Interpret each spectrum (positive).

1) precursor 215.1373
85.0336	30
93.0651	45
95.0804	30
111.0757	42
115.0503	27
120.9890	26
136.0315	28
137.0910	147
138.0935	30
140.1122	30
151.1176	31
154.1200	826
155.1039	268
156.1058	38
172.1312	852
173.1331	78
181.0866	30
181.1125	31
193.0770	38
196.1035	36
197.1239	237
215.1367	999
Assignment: Composition C10H19N2O3+; not identified further. This scan alone may not settle the call. Eluted at 149 s.

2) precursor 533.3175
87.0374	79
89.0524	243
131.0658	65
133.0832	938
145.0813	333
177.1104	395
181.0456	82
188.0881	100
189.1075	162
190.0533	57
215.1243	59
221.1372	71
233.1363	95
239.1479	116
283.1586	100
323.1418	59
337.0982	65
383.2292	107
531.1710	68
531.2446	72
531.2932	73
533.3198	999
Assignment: Composition C23H49O13+; not identified further. This scan alone may not settle the call. Some main peaks are unassigned, so the spectrum may be mixed. Eluted at 150 s.

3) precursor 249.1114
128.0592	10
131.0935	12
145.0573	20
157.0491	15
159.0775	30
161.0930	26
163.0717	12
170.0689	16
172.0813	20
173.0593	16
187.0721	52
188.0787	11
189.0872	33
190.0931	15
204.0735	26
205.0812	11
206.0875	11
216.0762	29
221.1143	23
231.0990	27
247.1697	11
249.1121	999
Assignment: Composition C14H17O4+; not identified further. This scan alone may not settle the call. Eluted at 151 s.

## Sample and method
Species: Homo sapiens
MS platform: maXis
Clinical group: healthy
Material: skin
Dataset: DrugMetabolism
